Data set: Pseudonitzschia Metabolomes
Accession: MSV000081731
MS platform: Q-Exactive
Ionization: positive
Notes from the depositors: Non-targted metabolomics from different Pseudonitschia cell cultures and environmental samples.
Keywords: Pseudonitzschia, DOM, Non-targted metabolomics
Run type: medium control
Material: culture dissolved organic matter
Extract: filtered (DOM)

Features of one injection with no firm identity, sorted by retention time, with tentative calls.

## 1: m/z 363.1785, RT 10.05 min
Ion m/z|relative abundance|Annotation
81.070|5|C6H9+
90.977|17|
95.086|9|C7H11+
107.086|7|C8H11+
109.065|3|
109.101|13|C8H13+
121.101|6|C9H13+
123.081|11|C8H11O+
123.117|6|C9H15+
137.096|10|C9H13O+
149.133|3|
151.112|3|
158.964|11|
159.117|3|
224.974|5|
226.131|13|
305.209|30|
307.115|100|C14H20NaO6+ loss of C4H8
307.150|6|
345.206|3|
345.242|8|
363.177|20|precursor
Result: Tentative composition C18H28NaO6+.

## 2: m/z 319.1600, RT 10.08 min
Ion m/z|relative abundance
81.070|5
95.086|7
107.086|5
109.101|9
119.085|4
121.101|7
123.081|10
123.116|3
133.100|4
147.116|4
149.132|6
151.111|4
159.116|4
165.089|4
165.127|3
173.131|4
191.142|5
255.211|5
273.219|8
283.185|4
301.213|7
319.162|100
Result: Precursor loses HCl to 283.185. By mass alone: 109.101 C8H13+, 107.086 C8H11+, 95.086 C7H11+, 81.070 C6H9+. Formula: undetermined. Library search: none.

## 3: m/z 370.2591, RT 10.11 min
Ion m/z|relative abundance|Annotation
81.070|8|C6H9+
83.086|5|C6H11+
95.086|11|C7H11+
99.080|12|C6H11O+
109.101|12|C8H13+
121.101|7|C9H13+
123.080|5|C8H11O+
123.117|7|C9H15+
149.133|7|C11H17+
151.148|6|C11H19+
209.117|73|C12H17O3+
237.112|100|
269.138|42|C14H21O5+
293.174|24|C17H25O4+ loss of C3H11NO
307.263|6|
317.248|5|
325.201|49|C18H29O5+ loss of C2H7N
325.329|6|
329.171|6|
329.210|13|
335.259|13|
353.269|10|
Result: Tentative composition C20H36NO5+.

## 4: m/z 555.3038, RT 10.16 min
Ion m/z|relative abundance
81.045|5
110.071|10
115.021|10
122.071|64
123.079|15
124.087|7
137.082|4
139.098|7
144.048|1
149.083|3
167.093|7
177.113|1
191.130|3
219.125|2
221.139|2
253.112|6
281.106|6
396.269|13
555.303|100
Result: By mass alone: 167.093 C7H11N4O+, 139.098 C6H11N4+, 137.082 C6H9N4+, 124.087 C6H10N3+, 122.071 C6H8N3+, 110.071 C5H8N3+, 81.045 C4H5N2+. Often a marker: 110.071 (histidine immonium); isomers are possible. Formula: undetermined. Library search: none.

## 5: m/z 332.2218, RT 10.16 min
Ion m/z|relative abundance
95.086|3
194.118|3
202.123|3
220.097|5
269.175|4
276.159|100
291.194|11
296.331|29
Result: Precursor loses C4H8 to 276.159. Formula candidates: C20H30NO3+ (65% of fragment height). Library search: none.

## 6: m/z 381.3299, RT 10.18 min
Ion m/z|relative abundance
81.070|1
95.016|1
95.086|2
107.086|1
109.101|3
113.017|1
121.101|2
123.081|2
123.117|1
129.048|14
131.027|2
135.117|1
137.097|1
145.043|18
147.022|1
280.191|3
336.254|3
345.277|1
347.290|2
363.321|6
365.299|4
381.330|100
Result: Precursor loses H2O to 363.321. By mass alone: 137.097 C9H13O+, 135.117 C10H15+, 123.117 C9H15+, 123.081 C8H11O+, 121.101 C9H13+, 109.101 C8H13+, 107.086 C8H11+, 95.086 C7H11+, 81.070 C6H9+. Formula: undetermined. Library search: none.

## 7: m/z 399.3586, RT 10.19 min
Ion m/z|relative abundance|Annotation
85.101|2|
95.086|3|
109.102|3|
296.295|100|C19H38NO+
358.152|4|
358.236|15|
381.314|8|
Result: Likely pendecamaine, CCCCCCCCCCCCCCCC(=O)NCCC[N+](C)(C)CC(=O)[O-] or a close isomer (C23H46N2O3, [M+H]+). Class: Carboxylic acids and derivatives.
Candidates for C23H46N2O3 [M+H]+, with the chance of each: pendecamaine, CCCCCCCCCCCCCCCC(=O)NCCC[N+](C)(C)CC(=O)[O-] 79% | none of these 21%

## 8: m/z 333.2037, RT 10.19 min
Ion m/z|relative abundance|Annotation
81.070|2|C6H9+
95.086|3|C7H11+
107.086|1|C8H11+
109.101|3|C8H13+
119.086|1|C9H11+
121.101|3|C9H13+
123.081|3|C8H11O+
123.117|2|C9H15+
137.096|1|C9H13O+
149.096|1|C10H13O+
159.117|2|C12H15+
163.110|2|C9H16NaO+
182.944|1|
187.149|1|C14H19+
193.084|18|C9H14NaO3+
221.097|1|
236.120|1|
277.163|4|
297.335|4|
315.199|1|
315.233|1|
333.204|100|precursor
Result: Likely formula C18H30O4 ([M+Na]+, ion C18H30NaO4+).

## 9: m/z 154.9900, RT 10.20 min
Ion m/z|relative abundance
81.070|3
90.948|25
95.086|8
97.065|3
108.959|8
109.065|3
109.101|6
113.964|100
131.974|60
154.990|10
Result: Likely iron adduct ion: FeC4H7N2O+.

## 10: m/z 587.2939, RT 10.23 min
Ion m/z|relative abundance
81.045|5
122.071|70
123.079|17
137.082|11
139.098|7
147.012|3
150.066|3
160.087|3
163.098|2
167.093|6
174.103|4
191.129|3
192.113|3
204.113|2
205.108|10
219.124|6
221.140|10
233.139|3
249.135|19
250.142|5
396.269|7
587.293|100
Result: By mass alone: 174.103 C10H12N3+, 167.093 C7H11N4O+, 139.098 C6H11N4+, 137.082 C6H9N4+, 122.071 C6H8N3+, 81.045 C4H5N2+. Formula: undetermined. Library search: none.

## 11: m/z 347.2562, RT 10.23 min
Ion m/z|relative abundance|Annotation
81.070|3|C6H9+
95.086|3|C7H11+
105.070|3|C8H9+
107.086|2|C8H11+
109.065|2|C7H9O+
109.102|3|C8H13+
111.045|1|C6H7O2+
119.086|3|C9H11+
121.102|3|C9H13+
123.042|3|C5H8NaO2+
123.081|4|C8H11O+
123.117|2|C9H15+
133.101|3|C10H13+
135.118|2|C10H15+
137.096|1|C9H13O+
145.102|1|C11H13+
149.096|1|C10H13O+
151.076|2|C9H11O2+
289.182|1|
289.216|4|
329.212|2|
347.257|100|precursor
Result: Tentative composition C20H36NaO3+. Another ion of the same compound would help confirm this.

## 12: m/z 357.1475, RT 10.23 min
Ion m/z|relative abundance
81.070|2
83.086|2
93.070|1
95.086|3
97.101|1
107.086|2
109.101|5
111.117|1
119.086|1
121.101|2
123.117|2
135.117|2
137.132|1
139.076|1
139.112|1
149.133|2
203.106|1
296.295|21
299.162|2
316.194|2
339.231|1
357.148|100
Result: By mass alone: 149.133 C11H17+, 135.117 C10H15+, 123.117 C9H15+, 121.101 C9H13+, 109.101 C8H13+, 107.086 C8H11+, 95.086 C7H11+, 83.086 C6H11+, 81.070 C6H9+. Formula: undetermined. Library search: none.

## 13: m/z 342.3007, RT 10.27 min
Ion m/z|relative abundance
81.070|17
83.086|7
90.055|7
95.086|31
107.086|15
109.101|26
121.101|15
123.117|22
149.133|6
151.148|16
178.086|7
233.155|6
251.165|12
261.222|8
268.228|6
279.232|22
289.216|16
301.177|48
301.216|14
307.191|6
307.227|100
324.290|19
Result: Tentative composition C20H40NO3+.

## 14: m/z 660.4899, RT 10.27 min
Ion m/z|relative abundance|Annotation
83.086|3|
85.101|22|C6H13+
87.044|9|C4H7O2+
89.060|100|C4H9O2+
99.117|3|
107.071|3|
117.091|7|C6H13O2+
131.070|4|
133.086|55|C6H13O3+
141.164|2|
177.112|19|C8H17O4+
185.190|2|
229.217|5|C14H29O2+
273.241|4|
447.348|4|
503.306|2|
643.467|4|
660.493|3|precursor
Result: [M+NH4]+ of C32H66O12; a weak lead is CCCCCCCCCCOCCOCCOCCOCCOCCOCCOCCOCCOCCOCCOCCO or something close to it. Class: Organooxygen compounds.
Candidates for C32H66O12 [M+NH4]+, with the chance of each: CCCCCCCCCCOCCOCCOCCOCCOCCOCCOCCOCCOCCOCCOCCO 59% | none of these 41%

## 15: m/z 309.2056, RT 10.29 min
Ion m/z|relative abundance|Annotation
83.086|8|C6H11+
85.029|73|C4H5O2+
87.044|13|C4H7O2+
115.039|98|C5H7O3+
119.086|5|C9H11+
133.101|13|C10H13+
137.060|13|C8H9O2+
147.117|6|C11H15+
151.112|5|C10H15O+
161.096|11|C11H13O+
165.055|19|C9H9O3+
175.112|29|C12H15O+
179.107|11|C11H15O2+
193.122|38|C12H17O2+
197.081|6|C10H13O4+
203.107|12|
221.118|100|C13H17O3+ loss of C5H12O
249.185|9|C16H25O2+ loss of C2H4O2
253.144|25|C14H21O4+ loss of C4H8
277.180|8|C17H25O3+ loss of CH4O
281.211|19|C17H29O3+ loss of CO
309.206|12|precursor
Result: Likely formula C18H28O4 ([M+H]+, ion C18H29O4+).

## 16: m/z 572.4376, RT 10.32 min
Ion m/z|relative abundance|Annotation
85.101|19|C6H13+
87.044|6|C4H7O2+
89.060|100|C4H9O2+
117.091|7|C6H13O2+
133.086|58|C6H13O3+
141.164|4|
177.112|21|C8H17O4+
229.216|7|C14H29O2+
273.243|4|
415.254|6|C18H39O10+
555.412|7|C28H59O10+ loss of NH3
Result: [M+NH4]+ of C28H58O10; a weak lead is CCCCCCCCCCOCCOCCOCCOCCOCCOCCOCCOCCOCCO or something close to it. Class: Organooxygen compounds.
Candidates for C28H58O10 [M+NH4]+, with the chance of each: CCCCCCCCCCOCCOCCOCCOCCOCCOCCOCCOCCOCCO 52% | CC(C)CCCCCCCOCCOCCOCCOCCOCCOCCOCCOCCOCCO 4% | none of these 44%

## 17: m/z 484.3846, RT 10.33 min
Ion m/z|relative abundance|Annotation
83.086|3|
85.101|23|C6H13+
87.044|3|
89.060|100|C4H9O2+
99.117|2|
107.070|3|
117.091|5|C6H13O2+
133.086|57|C6H13O3+
141.164|3|
177.112|17|C8H17O4+
185.190|4|
221.139|3|
229.217|8|C14H29O2+
239.149|2|
273.242|6|
283.175|3|
327.201|11|C14H31O8+
447.348|4|
467.358|14|C24H51O8+ loss of NH3
Result: [M+NH4]+ of C24H50O8; a weak lead is CCCCCCCCCCOCCOCCOCCOCCOCCOCCOCCO or something close to it. Class: Organooxygen compounds.
Candidates for C24H50O8 [M+NH4]+, with the chance of each: CCCCCCCCCCOCCOCCOCCOCCOCCOCCOCCO 66% | none of these 34%

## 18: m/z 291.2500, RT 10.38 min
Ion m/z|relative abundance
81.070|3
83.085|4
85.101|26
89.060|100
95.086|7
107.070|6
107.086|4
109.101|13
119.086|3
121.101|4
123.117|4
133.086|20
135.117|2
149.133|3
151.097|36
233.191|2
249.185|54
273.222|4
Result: By mass alone: 89.060 C4H9O2+, 85.101 C6H13+. Often a marker: 89.060 (polyethylene glycol unit); isomers are possible. Formula: undetermined. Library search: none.

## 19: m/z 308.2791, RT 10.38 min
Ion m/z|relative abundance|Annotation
85.101|24|C6H13+
89.060|100|
95.086|5|C7H11+
107.070|7|C4H11O3+
109.101|2|
133.086|27|
151.097|82|C6H15O4+
178.050|8|
178.086|18|
196.097|3|
234.113|5|
291.253|27|C16H35O4+ loss of NH3
Result: [M+NH4]+ of C16H34O4; a weak lead is 2-[2-(2-decoxyethoxy)ethoxy]ethanol, CCCCCCCCCCOCCOCCOCCO or something close to it. Class: Organooxygen compounds.
Candidates for C16H34O4 [M+NH4]+, with the chance of each: 2-[2-(2-decoxyethoxy)ethoxy]ethanol, CCCCCCCCCCOCCOCCOCCO 55% | 2-[2-[2-(8-methylnonoxy)ethoxy]ethoxy]ethanol, CC(C)CCCCCCCOCCOCCOCCO 11% | none of these 34%

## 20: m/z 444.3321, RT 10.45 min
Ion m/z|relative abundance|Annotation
83.086|24|C6H11+
89.060|48|
95.085|16|C7H11+
101.096|26|C6H13O+
107.085|13|C8H11+
109.101|16|C8H13+
121.065|41|C8H9O+
123.080|13|C8H11O+
133.086|40|
143.010|14|
165.091|34|C10H13O2+
199.073|100|
209.118|17|C12H17O3+
236.129|14|C13H18NO3+
237.132|17|
254.139|51|
255.143|60|
277.216|13|
299.162|79|
315.180|92|C16H27O6+
399.251|43|
427.306|24|C24H43O6+ loss of NH3
Result: Composition C24H46NO6+; not identified further.

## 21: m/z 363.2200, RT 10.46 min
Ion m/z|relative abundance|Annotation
85.101|34|C6H13+
90.977|38|
95.086|8|C7H11+
97.101|5|C7H13+
99.117|5|C7H15+
105.001|100|C3H5O2S+
107.085|4|C8H11+
109.102|10|C8H13+
121.101|5|C9H13+
123.011|4|C3H7O3S+
123.081|7|C8H11O+
123.117|5|C9H15+
135.117|5|C10H15+
158.964|20|
159.117|3|
177.022|27|C6H9O4S+
207.137|9|
226.951|4|
303.230|6|
305.209|22|
322.237|6|
345.242|5|
Result: Likely formula C18H34O5S ([M+H]+, ion C18H35O5S+). Class: Carboxylic acids and derivatives. A better scan would help confirm this.
Candidates for C18H34O5S [M+H]+, with the chance of each: CCCCCCCCCCCCOC(=O)CCS(=O)CCC(=O)O (in silico) 11% | none of these 89%

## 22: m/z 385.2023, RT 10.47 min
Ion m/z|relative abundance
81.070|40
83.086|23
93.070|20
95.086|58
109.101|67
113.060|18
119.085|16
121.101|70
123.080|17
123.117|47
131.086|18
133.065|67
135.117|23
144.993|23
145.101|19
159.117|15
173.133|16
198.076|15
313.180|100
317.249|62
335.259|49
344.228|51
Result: By mass alone: 173.133 C13H17+, 159.117 C12H15+, 145.101 C11H13+, 135.117 C10H15+, 131.086 C10H11+, 123.117 C9H15+, 123.080 C8H11O+, 121.101 C9H13+, 119.085 C9H11+, 113.060 C6H9O2+, 109.101 C8H13+, 95.086 C7H11+, 93.070 C7H9+, 83.086 C6H11+, 81.070 C6H9+. Formula candidates: C23H29O5+ (78% of fragment height). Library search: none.
